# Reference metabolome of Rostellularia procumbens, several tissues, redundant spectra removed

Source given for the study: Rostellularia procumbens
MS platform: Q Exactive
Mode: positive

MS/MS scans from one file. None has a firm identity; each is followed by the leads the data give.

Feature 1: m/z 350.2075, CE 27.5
56.0503, int 32 C3H6N+;
70.0659, int 31 C4H8N+;
72.0815, int 22 C4H10N+;
81.0706, int 9 C6H9+;
84.0814, int 17 C5H10N+;
86.0970, int 15 C5H12N+;
91.0548, int 18 C7H7+;
93.0704, int 16 C7H9+;
95.0861, int 7 C7H11+;
98.0605, int 10 C5H8NO+;
107.0860, int 11 C8H11+;
116.0709, int 12 C5H10NO2+;
126.0917, int 8 C7H12NO+;
131.0493, int 7 C9H7O+;
135.1169, int 18 C10H15+;
157.1335, int 9 C8H17N2O+ (C10H11NO3 lost);
158.0812, int 37 C7H12NO3+ (C11H16N2O lost);
160.1121, int 100 C11H14N+ (C7H14N2O4 lost);
238.1801, int 9 C14H24NO2+ (C4H4N2O2 lost);
245.1494, int 17 C11H21N2O4+ (C7H7N lost);
281.2220, int 20;
350.2067, int 62 C18H28N3O4+ (precursor)
-> Likely formula C18H27N3O4 ([M+H]+, ion C18H28N3O4+).

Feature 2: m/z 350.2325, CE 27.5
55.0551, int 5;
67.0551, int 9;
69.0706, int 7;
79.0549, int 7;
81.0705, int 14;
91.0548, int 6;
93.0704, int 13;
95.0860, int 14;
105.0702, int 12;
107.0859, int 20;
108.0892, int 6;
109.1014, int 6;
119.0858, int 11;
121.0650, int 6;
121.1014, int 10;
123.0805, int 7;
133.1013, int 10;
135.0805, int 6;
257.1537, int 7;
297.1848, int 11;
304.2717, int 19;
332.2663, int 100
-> Tentative composition C20H32NO4+. Some main peaks are unassigned, so the spectrum may be mixed.

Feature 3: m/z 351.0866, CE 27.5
189.0699, int 3 C15H9+ (C5H6O6 lost);
205.0649, int 4 C15H9O+ (C5H6O5 lost);
206.0728, int 4 C15H10O+•;
217.0651, int 6 C16H9O+ (C4H6O5 lost);
234.0676, int 15 C16H10O2+•;
245.0598, int 10 C17H9O2+ (C3H6O4 lost);
246.0676, int 4 C17H10O2+•;
247.0753, int 4 C17H11O2+ (C3H4O4 lost);
249.0912, int 11 C17H13O2+ (C3H2O4 lost);
250.0627, int 3 C16H10O3+•;
262.0628, int 16 C17H10O3+•;
265.0861, int 4 C17H13O3+ (C3H2O3 lost);
275.0704, int 5 C18H11O3+ (C2H4O3 lost);
277.0860, int 27 C18H13O3+ (C2H2O3 lost);
290.0576, int 5 C18H10O4+•;
293.0808, int 6 C18H13O4+ (C2H2O2 lost);
303.0654, int 4 C19H11O4+ (CH4O2 lost);
305.0814, int 5 C19H13O4+ (CH2O2 lost);
307.0963, int 16 C19H15O4+ (CO2 lost);
321.0758, int 18 C19H13O5+ (CH2O lost);
333.0756, int 4 C20H13O5+ (H2O lost);
351.0864, int 100 C20H15O6+ (precursor)
-> Likely formula C20H14O6 ([M+H]+, ion C20H15O6+).
Structure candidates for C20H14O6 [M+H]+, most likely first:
0.09 COc1cc2cc3c(c(-c4ccc5c(c4)OCO5)c2cc1O)COC3=O (in silico)
0.08 Daurinol, COc1cc2c(-c3ccc4c(c3)OCO4)c3c(cc2cc1O)COC3=O
0.07 COc1cc(-c2c3c(cc4ccc5c(c24)OCO5)COC3=O)ccc1O
0.04 COc1ccc(-c2c3c(cc4ccc5c(c24)OCO5)C(=O)OC3)cc1O
0.04 COc1ccc(-c2c3c(cc4ccc5c(c24)OCO5)COC3=O)cc1O
0.68 not listed

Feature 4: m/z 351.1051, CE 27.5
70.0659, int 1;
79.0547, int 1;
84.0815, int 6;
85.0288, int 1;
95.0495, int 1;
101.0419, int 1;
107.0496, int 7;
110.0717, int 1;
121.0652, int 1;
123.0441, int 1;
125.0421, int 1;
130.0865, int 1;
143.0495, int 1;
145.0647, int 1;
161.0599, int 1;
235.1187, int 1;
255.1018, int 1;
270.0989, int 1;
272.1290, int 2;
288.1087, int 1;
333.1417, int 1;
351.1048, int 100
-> By mass alone: 145.0647 C10H9O+, 130.0865 C6H12NO2+, 123.0441 C7H7O2+, 121.0652 C8H9O+, 110.0717 C5H8N3+, 107.0496 C7H7O+, 95.0495 C6H7O+, 85.0288 C4H5O2+, 79.0547 C6H7+. No confident formula. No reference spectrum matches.

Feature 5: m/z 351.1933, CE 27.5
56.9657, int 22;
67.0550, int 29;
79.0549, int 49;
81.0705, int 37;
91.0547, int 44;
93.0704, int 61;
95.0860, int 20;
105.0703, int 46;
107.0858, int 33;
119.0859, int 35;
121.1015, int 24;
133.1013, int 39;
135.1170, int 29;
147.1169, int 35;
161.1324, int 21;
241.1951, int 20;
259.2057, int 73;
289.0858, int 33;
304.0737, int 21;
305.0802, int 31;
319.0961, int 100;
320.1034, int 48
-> By mass alone: 161.1324 C12H17+, 147.1169 C11H15+, 135.1170 C10H15+, 133.1013 C10H13+, 121.1015 C9H13+, 119.0859 C9H11+, 107.0858 C8H11+, 105.0703 C8H9+, 95.0860 C7H11+, 93.0704 C7H9+, 91.0547 C7H7+. Often a marker: 91.0547 (benzyl or tropylium); isomers are possible. No confident formula. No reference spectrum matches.

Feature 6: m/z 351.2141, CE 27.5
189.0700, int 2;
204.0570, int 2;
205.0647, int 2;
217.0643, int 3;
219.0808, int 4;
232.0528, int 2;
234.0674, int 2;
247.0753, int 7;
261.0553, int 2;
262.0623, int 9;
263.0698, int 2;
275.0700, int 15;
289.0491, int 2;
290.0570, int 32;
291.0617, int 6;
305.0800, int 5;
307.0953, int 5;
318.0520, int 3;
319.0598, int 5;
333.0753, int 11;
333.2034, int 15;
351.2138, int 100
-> Tentative composition C18H32NaO5+. This spectrum alone may not be enough to confirm it.

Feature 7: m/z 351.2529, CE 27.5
67.0551, int 16 C5H7+;
79.0549, int 22 C6H7+;
81.0706, int 18 C6H9+;
91.0548, int 22 C7H7+;
93.0704, int 28 C7H9+;
95.0862, int 12 C7H11+;
105.0702, int 22 C8H9+;
107.0858, int 19 C8H11+;
119.0860, int 22 C9H11+;
121.1017, int 15 C9H13+;
133.1011, int 17 C10H13+;
135.1170, int 13 C10H15+;
145.1013, int 9 C11H13+;
147.1169, int 17 C11H15+;
161.1329, int 13 C12H17+ (C9H18O4 lost);
241.1956, int 13 C18H25+ (C3H10O4 lost);
259.2058, int 37 C18H27O+ (C3H8O3 lost);
275.0707, int 11;
290.0573, int 21;
333.0748, int 9;
333.2037, int 100;
351.2512, int 29 C21H35O4+ (precursor)
-> Composition C21H35O4+; not identified further.

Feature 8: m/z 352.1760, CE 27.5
69.0707, int 16 C5H9+;
86.0971, int 100 C5H12N+;
91.0549, int 10 C7H7+;
105.0703, int 11 C8H9+;
115.0549, int 4 C9H7+;
117.0703, int 15 C9H9+;
119.0857, int 5 C9H11+;
129.0701, int 9 C10H9+;
131.0857, int 7 C10H11+;
132.1021, int 8 C6H14NO2+;
133.0649, int 21 C9H9O+;
147.0805, int 18 C10H11O+;
157.0648, int 6 C11H9O+ (C7H17NO5 lost);
161.0598, int 20 C10H9O2+ (C8H17NO4 lost);
175.0755, int 37 C11H11O2+ (C7H15NO4 lost);
185.0597, int 10 C12H9O2+ (C6H17NO4 lost);
203.0704, int 52 C12H11O3+ (C6H15NO3 lost);
260.1648, int 6 C16H22NO2+ (C2H4O4 lost);
288.1595, int 57 C17H22NO3+ (CH2O2 + H2O lost);
306.1701, int 29 C17H24NO4+ (CH2O2 lost);
334.1666, int 4
-> Likely formula C18H25NO6 ([M+H]+, ion C18H26NO6+). Likely class: Carboxylic acids and derivatives.

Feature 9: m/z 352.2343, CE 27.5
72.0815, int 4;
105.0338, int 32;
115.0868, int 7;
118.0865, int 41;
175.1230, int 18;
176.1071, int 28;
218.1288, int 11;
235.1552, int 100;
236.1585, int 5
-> Candidate ion formulas, none certain: C17H30N5O3+ 0.67. If right, neutral C17H29N5O3, [M+H]+. Under C17H30N5O3+: fragment formulas: 235.1552 C12H19N4O+, 218.1288 C12H16N3O+, 176.1071 C11H14NO+, 175.1230 C11H15N2+, 118.0865 C5H12NO2+, 115.0868 C5H11N2O+, 105.0338 C7H5O+, 72.0815 C4H10N+. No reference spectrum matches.

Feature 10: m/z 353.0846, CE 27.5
98.9755, int 2;
101.0239, int 3 C4H5O3+;
113.0603, int 12 C6H9O2+;
120.0811, int 3;
131.0704, int 6 C6H11O3+;
157.0861, int 3 C8H13O3+ (C6H5NaO6 lost);
185.0423, int 59 C6H10NaO5+ (C8H8O4 lost);
191.0320, int 11 C8H8NaO4+ (C6H10O5 lost);
271.1076, int 3;
272.0932, int 3;
290.1026, int 2;
299.1043, int 3;
317.1145, int 4;
335.1233, int 6;
353.0843, int 100 C14H18NaO9+ (precursor)
-> Likely formula C14H18O9 ([M+Na]+, ion C14H18NaO9+).

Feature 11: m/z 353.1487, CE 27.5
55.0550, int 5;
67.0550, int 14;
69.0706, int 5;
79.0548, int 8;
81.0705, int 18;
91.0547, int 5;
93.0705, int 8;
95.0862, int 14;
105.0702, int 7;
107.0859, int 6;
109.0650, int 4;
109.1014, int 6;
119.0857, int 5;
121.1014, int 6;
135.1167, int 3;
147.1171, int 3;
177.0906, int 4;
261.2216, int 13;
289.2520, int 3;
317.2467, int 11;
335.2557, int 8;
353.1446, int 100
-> By mass alone: 147.1171 C11H15+, 135.1167 C10H15+, 121.1014 C9H13+, 119.0857 C9H11+, 109.1014 C8H13+, 109.0650 C7H9O+, 107.0859 C8H11+, 105.0702 C8H9+, 93.0705 C7H9+, 91.0547 C7H7+, 79.0548 C6H7+. Often a marker: 91.0547 (benzyl or tropylium); isomers are possible. No confident formula. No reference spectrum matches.

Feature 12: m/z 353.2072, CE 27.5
67.0550, int 12 C5H7+;
79.0549, int 35 C6H7+;
81.0706, int 12 C6H9+;
84.0450, int 50 C4H6NO+;
91.0548, int 18 C7H7+;
93.0704, int 29 C7H9+;
95.0861, int 6 C7H11+;
101.0714, int 9 C4H9N2O+;
105.0702, int 13 C8H9+;
119.0857, int 8 C9H11+;
120.0809, int 10 C8H10N+;
129.0700, int 6 C10H9+;
130.0500, int 40 C5H8NO3+;
147.1166, int 13 C11H15+;
148.0754, int 7 C9H10NO+;
157.0609, int 8 C6H9N2O3+ (C12H20O2 lost);
171.1168, int 13 C13H15+ (C5H14N2O5 lost);
189.1273, int 22 C13H17O+ (C5H12N2O4 lost);
207.1380, int 10 C13H19O2+ (C5H10N2O3 lost);
224.1650, int 5 C13H22NO2+ (C5H7NO3 lost);
318.1690, int 8;
353.2065, int 100 C18H29N2O5+ (precursor)
-> Likely formula C18H28N2O5 ([M+H]+, ion C18H29N2O5+).

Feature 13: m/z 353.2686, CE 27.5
55.0551, int 14 C4H7+;
67.0551, int 89 C5H7+;
69.0707, int 13 C5H9+;
79.0549, int 46 C6H7+;
81.0705, int 86 C6H9+;
91.0548, int 21 C7H7+;
93.0704, int 56 C7H9+;
95.0861, int 61 C7H11+;
105.0703, int 18 C8H9+;
107.0859, int 35 C8H11+;
109.1015, int 36 C8H13+;
119.0859, int 15 C9H11+;
121.1014, int 29 C9H13+;
123.1172, int 18 C9H15+;
131.0855, int 19 C10H11+;
135.1169, int 27 C10H15+;
149.1326, int 17 C11H17+;
163.1481, int 15 C12H19+ (C9H18O4 lost);
173.1326, int 14 C13H17+ (C8H20O4 lost);
243.2104, int 21 C18H27+ (C3H10O4 lost);
261.2213, int 100 C18H29O+ (C3H8O3 lost);
353.2682, int 34 C21H37O4+ (precursor)
-> Tentatively the lipid MG 18:3 (C21H36O4, [M+H]+).

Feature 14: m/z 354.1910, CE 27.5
69.0707, int 12 C5H9+;
86.0970, int 100 C5H12N+;
91.0548, int 13 C7H7+;
93.0704, int 8 C7H9+;
117.0701, int 29 C9H9+;
119.0859, int 7 C9H11+;
123.0442, int 10 C7H7O2+;
124.0756, int 6 C7H10NO+;
128.1071, int 9 C7H14NO+;
131.0856, int 12 C10H11+;
132.1020, int 6 C6H14NO2+;
135.0805, int 28 C9H11O+;
159.0804, int 16 C11H11O+ (C7H17NO5 lost);
163.0753, int 21 C10H11O2+ (C8H17NO4 lost);
177.0910, int 13 C11H13O2+ (C7H15NO4 lost);
181.0860, int 14 C10H13O3+ (C8H15NO3 lost);
187.0753, int 9 C12H11O2+ (C6H17NO4 lost);
205.0859, int 59 C12H13O3+ (C6H15NO3 lost);
290.1749, int 53 C17H24NO3+ (CH2O2 + H2O lost);
308.1855, int 34 C17H26NO4+ (CH2O2 lost);
310.2375, int 23;
336.1808, int 7 C18H26NO5+ (H2O lost)
-> [M+H]+ of C18H27NO6; a weak lead is CCC(C)C(NC(=O)CC1CCC(=O)C1CC=CCC(=O)O)C(=O)O or something close to it.
Structure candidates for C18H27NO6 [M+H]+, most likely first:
0.38 CCC(C)C(NC(=O)CC1CCC(=O)C1CC=CCC(=O)O)C(=O)O
0.62 not listed

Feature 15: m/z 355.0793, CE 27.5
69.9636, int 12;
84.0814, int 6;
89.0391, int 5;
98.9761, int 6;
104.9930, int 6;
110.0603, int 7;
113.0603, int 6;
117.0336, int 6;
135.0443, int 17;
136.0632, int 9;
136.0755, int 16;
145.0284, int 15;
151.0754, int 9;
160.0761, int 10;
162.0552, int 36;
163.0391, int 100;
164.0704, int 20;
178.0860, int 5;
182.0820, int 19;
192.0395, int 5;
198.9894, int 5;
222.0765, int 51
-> By mass alone: 136.0755 C8H10NO+, 113.0603 C6H9O2+, 110.0603 C6H8NO+, 89.0391 C7H5+. Often a marker: 136.0755 (tyrosine immonium); isomers are possible. No confident formula. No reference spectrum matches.

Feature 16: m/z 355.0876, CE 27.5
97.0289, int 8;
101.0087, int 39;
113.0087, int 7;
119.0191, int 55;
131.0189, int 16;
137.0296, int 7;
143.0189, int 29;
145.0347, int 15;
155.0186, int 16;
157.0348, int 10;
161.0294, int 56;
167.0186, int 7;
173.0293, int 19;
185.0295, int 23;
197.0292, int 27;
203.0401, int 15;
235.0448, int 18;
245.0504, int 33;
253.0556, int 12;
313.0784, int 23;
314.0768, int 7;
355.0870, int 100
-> Mass differences fit C2H2O to 313.0784. By mass alone: 97.0289 C5H5O2+. No confident formula. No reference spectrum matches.

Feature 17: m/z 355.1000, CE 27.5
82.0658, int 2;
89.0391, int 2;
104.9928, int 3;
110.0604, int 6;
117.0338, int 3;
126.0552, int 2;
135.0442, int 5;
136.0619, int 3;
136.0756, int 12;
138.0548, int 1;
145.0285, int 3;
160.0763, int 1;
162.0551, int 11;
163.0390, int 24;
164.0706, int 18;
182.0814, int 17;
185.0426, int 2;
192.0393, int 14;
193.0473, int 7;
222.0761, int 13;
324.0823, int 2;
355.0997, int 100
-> Tentative composition C14H20NaO9+. This spectrum alone may not be enough to confirm it.

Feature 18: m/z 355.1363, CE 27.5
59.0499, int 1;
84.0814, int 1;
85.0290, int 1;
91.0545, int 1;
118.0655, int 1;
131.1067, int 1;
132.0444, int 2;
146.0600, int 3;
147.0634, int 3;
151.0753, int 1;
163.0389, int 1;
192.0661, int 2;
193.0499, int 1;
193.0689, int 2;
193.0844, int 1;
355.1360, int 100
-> Mass differences fit C6H10O5 to 193.0844. By mass alone: 131.1067 C7H15O2+, 118.0655 C8H8N+, 91.0545 C7H7+. Often a marker: 91.0545 (benzyl or tropylium); isomers are possible. No confident formula. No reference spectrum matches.

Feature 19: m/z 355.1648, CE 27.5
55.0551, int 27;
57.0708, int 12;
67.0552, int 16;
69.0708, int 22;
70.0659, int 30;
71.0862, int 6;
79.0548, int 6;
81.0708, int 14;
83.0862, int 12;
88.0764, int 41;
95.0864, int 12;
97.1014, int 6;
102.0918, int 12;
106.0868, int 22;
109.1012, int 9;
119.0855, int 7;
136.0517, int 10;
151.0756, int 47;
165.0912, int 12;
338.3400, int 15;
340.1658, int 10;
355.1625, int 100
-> By mass alone: 165.0912 C10H13O2+, 151.0756 C9H11O2+, 119.0855 C9H11+, 109.1012 C8H13+, 106.0868 C4H12NO2+, 102.0918 C5H12NO+, 97.1014 C7H13+. No confident formula. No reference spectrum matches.

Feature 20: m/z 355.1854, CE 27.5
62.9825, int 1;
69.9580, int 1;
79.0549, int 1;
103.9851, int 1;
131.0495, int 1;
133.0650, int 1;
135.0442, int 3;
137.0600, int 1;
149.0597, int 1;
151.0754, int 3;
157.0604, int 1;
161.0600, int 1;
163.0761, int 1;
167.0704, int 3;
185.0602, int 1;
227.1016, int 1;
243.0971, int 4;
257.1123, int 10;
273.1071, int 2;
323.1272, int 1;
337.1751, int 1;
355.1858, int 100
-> By mass alone: 137.0600 C8H9O2+. No confident formula. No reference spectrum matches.

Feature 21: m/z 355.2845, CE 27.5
55.0551, int 28 C4H7+;
67.0551, int 76 C5H7+;
69.0707, int 29 C5H9+;
79.0550, int 30 C6H7+;
81.0706, int 100 C6H9+;
83.0862, int 21 C6H11+;
91.0548, int 24 C7H7+;
93.0705, int 37 C7H9+;
95.0861, int 83 C7H11+;
105.0703, int 19 C8H9+;
107.0859, int 22 C8H11+;
109.1016, int 41 C8H13+;
119.0862, int 16 C9H11+;
121.1015, int 27 C9H13+;
123.1172, int 21 C9H15+;
133.1014, int 19 C10H13+;
135.1171, int 16 C10H15+;
151.0755, int 44 C9H11O2+;
161.1329, int 16 C12H17+ (C9H22O4 lost);
245.2268, int 44 C18H29+ (C3H10O4 lost);
263.2370, int 44 C18H31O+ (C3H8O3 lost);
337.2747, int 29 C21H37O3+ (H2O lost)
-> Likely formula C21H38O4 ([M+H]+, ion C21H39O4+).

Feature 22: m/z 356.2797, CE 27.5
55.0551, int 13 C4H7+;
56.9657, int 32;
67.0551, int 24 C5H7+;
69.0707, int 20 C5H9+;
79.0550, int 14 C6H7+;
81.0706, int 36 C6H9+;
91.0548, int 15 C7H7+;
93.0705, int 18 C7H9+;
95.0861, int 26 C7H11+;
105.0701, int 12 C8H9+;
107.0860, int 11 C8H11+;
109.1015, int 10 C8H13+;
110.9757, int 11;
119.0858, int 12 C9H11+;
121.1016, int 10 C9H13+;
128.9861, int 18;
133.1012, int 10 C10H13+;
151.0756, int 13 C9H11O2+;
303.2314, int 17 C20H31O2+ (2 H2O + NH3 lost);
315.1631, int 54;
333.1737, int 100;
351.1844, int 22
-> Likely formula C20H34O4 ([M+NH4]+, ion C20H38NO4+).
